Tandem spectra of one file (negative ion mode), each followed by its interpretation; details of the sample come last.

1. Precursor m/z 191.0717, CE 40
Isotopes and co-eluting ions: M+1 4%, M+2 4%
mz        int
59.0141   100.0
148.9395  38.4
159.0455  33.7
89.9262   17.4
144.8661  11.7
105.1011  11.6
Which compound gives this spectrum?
Neutral losses: CH4O to 159.0455. No formula scored well. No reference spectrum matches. Observed at 12.6 min.

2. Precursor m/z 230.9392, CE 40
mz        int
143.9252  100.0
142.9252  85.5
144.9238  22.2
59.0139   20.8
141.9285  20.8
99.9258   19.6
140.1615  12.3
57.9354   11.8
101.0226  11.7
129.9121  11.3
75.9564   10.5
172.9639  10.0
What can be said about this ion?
Likely inorganic or metal-containing ion. The spectrum may be mixed. Observed at 12.7 min.

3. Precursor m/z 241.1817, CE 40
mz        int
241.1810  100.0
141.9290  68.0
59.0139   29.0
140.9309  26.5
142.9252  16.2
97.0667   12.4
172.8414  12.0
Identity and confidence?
Ion formula probably C14H25O3-. A better scan would help confirm this. The spectrum may be mixed. Observed at 12.6 min.

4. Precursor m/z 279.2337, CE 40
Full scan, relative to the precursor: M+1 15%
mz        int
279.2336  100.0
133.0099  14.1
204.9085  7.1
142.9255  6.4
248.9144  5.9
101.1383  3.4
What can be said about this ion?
Composition C18H31O2-; not identified further. Observed at 12.6 min.

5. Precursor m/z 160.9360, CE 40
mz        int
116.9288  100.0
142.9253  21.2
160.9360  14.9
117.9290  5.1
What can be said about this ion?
Likely inorganic or metal-containing ion. Observed at 12.7 min.

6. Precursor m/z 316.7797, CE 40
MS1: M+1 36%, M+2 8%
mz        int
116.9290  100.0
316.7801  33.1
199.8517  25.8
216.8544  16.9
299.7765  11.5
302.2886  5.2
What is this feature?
Likely inorganic or metal-containing ion. Observed at 12.7 min.

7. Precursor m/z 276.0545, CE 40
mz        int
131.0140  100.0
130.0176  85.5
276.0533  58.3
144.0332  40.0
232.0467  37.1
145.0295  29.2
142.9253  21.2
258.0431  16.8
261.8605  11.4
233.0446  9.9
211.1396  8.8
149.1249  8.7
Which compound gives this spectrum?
Neutral losses: H2O to 258.0431. Candidate ion formulas, none certain: C13H11ClN3O2- 0.23. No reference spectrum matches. Observed at 12.6 min.

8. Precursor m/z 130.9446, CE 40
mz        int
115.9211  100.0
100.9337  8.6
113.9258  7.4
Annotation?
Likely inorganic or metal-containing ion. Observed at 12.7 min.

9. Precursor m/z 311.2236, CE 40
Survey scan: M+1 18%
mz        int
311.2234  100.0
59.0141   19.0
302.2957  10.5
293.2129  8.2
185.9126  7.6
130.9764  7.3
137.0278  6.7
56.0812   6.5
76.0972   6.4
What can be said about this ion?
Composition C18H31O4-; not identified further. Observed at 12.7 min.

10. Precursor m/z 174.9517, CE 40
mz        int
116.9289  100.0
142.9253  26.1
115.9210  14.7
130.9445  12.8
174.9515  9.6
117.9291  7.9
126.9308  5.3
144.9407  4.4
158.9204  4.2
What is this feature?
Likely inorganic or metal-containing ion. Observed at 12.6 min.

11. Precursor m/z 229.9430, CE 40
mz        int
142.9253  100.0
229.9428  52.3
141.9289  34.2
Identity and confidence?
Likely inorganic or metal-containing ion. Observed at 12.6 min.

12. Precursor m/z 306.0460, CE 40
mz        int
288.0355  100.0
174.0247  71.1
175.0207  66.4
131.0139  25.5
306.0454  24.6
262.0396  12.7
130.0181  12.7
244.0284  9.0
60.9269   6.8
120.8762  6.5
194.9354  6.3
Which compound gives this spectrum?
Neutral losses: H2O to 288.0355. Candidate ion formulas, none certain: C14H10ClFN3O2- 0.36. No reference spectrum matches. Observed at 12.6 min.

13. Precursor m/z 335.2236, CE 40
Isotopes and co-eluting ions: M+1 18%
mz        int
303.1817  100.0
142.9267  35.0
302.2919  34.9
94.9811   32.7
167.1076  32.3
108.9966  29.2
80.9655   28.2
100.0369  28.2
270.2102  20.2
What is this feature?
Ion formula probably C20H31O4-. Much of the strong signal is not assigned to this ion. Observed at 12.6 min.

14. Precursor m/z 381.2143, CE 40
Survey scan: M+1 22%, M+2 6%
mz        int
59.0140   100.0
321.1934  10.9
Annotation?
Neutral losses: C2H4O2 to 321.1934. Candidate ion formulas, none certain: C17H33O9- 0.74. Under C17H33O9-: fragments: 321.1934 C15H29O7-, 59.0140 C2H3O2-. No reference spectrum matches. Observed at 12.7 min.

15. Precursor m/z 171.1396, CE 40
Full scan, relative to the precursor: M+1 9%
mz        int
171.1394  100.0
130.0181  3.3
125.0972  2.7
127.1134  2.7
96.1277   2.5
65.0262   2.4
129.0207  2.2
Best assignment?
C10H19O2-; most likely C10H20O2 as [M-H]-. No structure assigned. Observed at 12.7 min.

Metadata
Mass spectrometer: Thermo Q Exactive HF hybrid Orbitrap
Run type: pooled QC
This injection: material: Brain cortex; chromatography: Reversed phase; Thermo Hypersil GOLD aQ (100 x 2.1mm,1.9um)
Study: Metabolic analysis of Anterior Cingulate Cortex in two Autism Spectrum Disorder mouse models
